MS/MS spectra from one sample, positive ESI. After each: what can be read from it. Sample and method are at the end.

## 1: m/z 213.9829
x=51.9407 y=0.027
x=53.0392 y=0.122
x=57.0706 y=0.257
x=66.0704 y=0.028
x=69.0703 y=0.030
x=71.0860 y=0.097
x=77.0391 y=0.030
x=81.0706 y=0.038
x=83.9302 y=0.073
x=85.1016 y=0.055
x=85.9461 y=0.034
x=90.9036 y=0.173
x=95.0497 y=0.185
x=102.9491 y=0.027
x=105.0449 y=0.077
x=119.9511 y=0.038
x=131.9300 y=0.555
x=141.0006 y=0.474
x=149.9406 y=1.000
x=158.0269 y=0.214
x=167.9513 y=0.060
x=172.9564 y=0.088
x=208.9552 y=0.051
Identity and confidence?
Reads as inorganic or metal-containing ion. A better scan would help confirm this. Elutes at 8.5 min.

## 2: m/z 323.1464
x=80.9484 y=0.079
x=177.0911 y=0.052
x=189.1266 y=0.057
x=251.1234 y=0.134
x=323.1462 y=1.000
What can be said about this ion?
Best ion formula, uncertain: C15H24NaO6+. A better scan would help confirm this. Elutes at 8.5 min.

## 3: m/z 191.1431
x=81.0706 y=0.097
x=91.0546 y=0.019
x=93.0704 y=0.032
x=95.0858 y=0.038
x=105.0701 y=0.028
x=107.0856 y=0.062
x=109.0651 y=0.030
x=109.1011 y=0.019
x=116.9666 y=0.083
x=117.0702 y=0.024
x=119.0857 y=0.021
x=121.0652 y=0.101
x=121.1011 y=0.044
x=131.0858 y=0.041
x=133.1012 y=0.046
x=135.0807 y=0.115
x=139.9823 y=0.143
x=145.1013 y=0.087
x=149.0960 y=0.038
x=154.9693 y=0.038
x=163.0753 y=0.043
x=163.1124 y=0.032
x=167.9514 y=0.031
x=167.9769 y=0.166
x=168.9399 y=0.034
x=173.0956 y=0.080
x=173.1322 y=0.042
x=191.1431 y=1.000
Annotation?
Ion formula C13H19O+; adduct and structure open. Elutes at 8.5 min.
Peak formulas, by exact mass: 81.0706: C6H9+; 91.0546: C7H7+; 93.0704: C7H9+ (loss of C6H10O); 95.0858: C7H11+ (loss of C6H8O); 105.0701: C8H9+ (loss of C5H10O); 107.0856: C8H11+ (loss of C5H8O); 109.0651: C7H9O+ (loss of C6H10); 109.1011: C8H13+ (loss of C5H6O); 117.0702: C9H9+ (loss of C4H10O); 119.0857: C9H11+ (loss of C4H8O); 121.0652: C8H9O+ (loss of C5H10); 121.1011: C9H13+ (loss of C4H6O); 131.0858: C10H11+ (loss of C3H8O); 133.1012: C10H13+ (loss of C3H6O); 135.0807: C9H11O+ (loss of C4H8); 145.1013: C11H13+ (loss of C2H6O); 149.0960: C10H13O+ (loss of C3H6); 163.1124: C11H15O+ (loss of C2H4); 173.1322: C13H17+ (loss of H2O); 191.1431: precursor

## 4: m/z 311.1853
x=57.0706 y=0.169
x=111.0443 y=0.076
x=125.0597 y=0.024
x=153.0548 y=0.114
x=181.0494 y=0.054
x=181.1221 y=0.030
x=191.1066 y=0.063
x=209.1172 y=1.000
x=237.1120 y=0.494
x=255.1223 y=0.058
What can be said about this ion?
Likely formula C17H26O5 ([M+H]+, ion C17H27O5+). Elutes at 8.6 min.
Peak formulas, by exact mass: 57.0706: C4H9+; 111.0443: C6H7O2+; 153.0548: C8H9O3+; 181.0494: C9H9O4+; 191.1066: C12H15O2+; 209.1172: C12H17O3+; 237.1120: C13H17O4+ (loss of C4H10O); 255.1223: C13H19O5+ (loss of C4H8)

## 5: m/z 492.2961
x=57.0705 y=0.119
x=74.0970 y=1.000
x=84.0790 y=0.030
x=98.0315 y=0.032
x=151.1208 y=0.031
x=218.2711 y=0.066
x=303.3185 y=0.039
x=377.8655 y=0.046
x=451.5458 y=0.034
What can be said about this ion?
By mass alone: 74.0970 C4H12N+, 57.0705 C4H9+. Tentative formulas, best first: C27H42NO7+ (score 0.39, explains 49%). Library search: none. Elutes at 8.5 min.

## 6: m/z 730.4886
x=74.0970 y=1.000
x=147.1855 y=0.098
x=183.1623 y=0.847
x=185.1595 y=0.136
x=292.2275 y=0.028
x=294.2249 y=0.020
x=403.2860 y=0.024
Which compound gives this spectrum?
By mass alone: 74.0970 C4H12N+. Tentative formulas, best first: C42H68NO9+ (score 0.69, explains 69%). The first would be C42H67NO9 as [M+H]+. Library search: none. Elutes at 8.5 min.

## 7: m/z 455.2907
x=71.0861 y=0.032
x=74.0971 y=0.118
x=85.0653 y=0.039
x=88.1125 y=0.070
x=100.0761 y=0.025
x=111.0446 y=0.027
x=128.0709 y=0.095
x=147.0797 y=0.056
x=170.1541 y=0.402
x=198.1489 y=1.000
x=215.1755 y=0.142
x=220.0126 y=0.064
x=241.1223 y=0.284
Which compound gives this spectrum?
Best ion formula, uncertain: C27H39N2O4+. Elutes at 8.6 min.
Peak formulas, by exact mass: 74.0971: C4H12N+; 88.1125: C5H14N+; 128.0709: C6H10NO2+; 170.1541: C10H20NO+; 198.1489: C11H20NO2+; 215.1755: C11H23N2O2+; 241.1223: C16H17O2+

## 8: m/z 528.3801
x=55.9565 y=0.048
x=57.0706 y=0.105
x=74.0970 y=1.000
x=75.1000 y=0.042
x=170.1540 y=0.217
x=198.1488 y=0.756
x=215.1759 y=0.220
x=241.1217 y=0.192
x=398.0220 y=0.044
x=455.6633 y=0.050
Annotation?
By mass alone: 170.1540 C10H20NO+, 74.0970 C4H12N+. Tentative formulas, best first: C31H50N3O4+ (score 0.31, explains 73%). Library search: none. Elutes at 8.6 min.

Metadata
Source given for the study: environmental samples
Acquired on: Q Exactive
Method: LC-MS/MS positive mode, Q Exactive
Setting: shipboard incubation experiment
Material: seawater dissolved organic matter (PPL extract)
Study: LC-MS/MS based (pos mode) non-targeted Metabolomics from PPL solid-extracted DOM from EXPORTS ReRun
